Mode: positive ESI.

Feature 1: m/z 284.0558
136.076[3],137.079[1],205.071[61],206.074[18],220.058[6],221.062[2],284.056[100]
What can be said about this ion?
Tentatively Cc1c(OCC(F)(F)F)ccnc1CS(C)(=O)=O (C10H12F3NO3S, [M+H]+). Class: Pyridines and derivatives. RT = 2.9 min.
Structure candidates for C10H12F3NO3S [M+H]+, most likely first: Cc1c(OCC(F)(F)F)ccnc1CS(C)(=O)=O (54%) | Cc1c(OCC(F)(F)F)ccnc1CS(=O)CO (8%) | other (38%)

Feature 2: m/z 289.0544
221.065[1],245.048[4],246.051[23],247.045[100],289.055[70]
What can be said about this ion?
Precursor loses C2H2O to 247.045. Tentatively Flupyradifurone, O=C1C=C(N(Cc2ccc(Cl)nc2)CC(F)F)CO1 (C12H11ClF2N2O2, [M+H]+). A better scan would help confirm this. RT = 3.1 min.
Structure candidates for C12H11ClF2N2O2 [M+H]+, most likely first: Flupyradifurone, O=C1C=C(N(Cc2ccc(Cl)nc2)CC(F)F)CO1 (59%) | other (41%)

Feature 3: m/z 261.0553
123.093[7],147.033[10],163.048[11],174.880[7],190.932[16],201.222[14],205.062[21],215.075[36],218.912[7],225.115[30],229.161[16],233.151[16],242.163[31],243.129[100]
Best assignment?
Ion formula C10H8F2N4NaO+; adduct and structure open. This ion alone may not settle the call. Some main peaks are unassigned, so the spectrum may be mixed. RT = 3.6 min

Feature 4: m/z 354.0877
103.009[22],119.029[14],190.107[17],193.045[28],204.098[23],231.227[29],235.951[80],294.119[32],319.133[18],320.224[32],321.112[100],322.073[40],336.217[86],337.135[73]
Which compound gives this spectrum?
Ion formula C16H15F3N3OS+; adduct and structure open. A better scan would help confirm this. RT = 3.7 min

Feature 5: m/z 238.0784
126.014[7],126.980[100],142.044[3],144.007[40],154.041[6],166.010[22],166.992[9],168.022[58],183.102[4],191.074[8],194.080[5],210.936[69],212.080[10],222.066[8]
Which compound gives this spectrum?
Ion formula C11H10F2N3O+; adduct and structure open. A better scan would help confirm this. Some main peaks are unassigned, so the spectrum may be mixed. RT = 3.8 min

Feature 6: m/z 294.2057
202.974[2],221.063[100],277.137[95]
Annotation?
Ion formula C17H28NO3+; adduct and structure open. A better scan would help confirm this. Some main peaks are unassigned, so the spectrum may be mixed. RT = 5.3 min

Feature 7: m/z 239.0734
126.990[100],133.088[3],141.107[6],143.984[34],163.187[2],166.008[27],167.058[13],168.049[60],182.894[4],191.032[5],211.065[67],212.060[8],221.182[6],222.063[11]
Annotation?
Tentative composition C10H9F2N4O+. Some main peaks are unassigned, so the spectrum may be mixed. RT = 6.3 min

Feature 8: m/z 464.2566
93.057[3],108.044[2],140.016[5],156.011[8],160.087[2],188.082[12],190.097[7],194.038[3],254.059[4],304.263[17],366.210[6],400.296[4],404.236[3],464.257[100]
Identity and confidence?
Precursor loses C2H4O2 to 404.236. Likely CCCCCCCCCCCCCC(=O)Nc1ccc(S(=O)(=O)Nc2cc(C)on2)cc1 or a close isomer (C24H37N3O4S, [M+H]+). Class: Benzene and substituted derivatives. RT = 6.7 min.
Structure candidates for C24H37N3O4S [M+H]+, most likely first: CCCCCCCCCCCCCC(=O)Nc1ccc(S(=O)(=O)Nc2cc(C)on2)cc1 (76%) | other (24%)

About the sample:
Source: Homo sapiens
Instrument: LTQ Velos ETD
Run details: clinical group: undiagnosed disease patient or family member; material: cerebrospinal fluid; method: lipidomics LC-MS/MS positive mode
Study: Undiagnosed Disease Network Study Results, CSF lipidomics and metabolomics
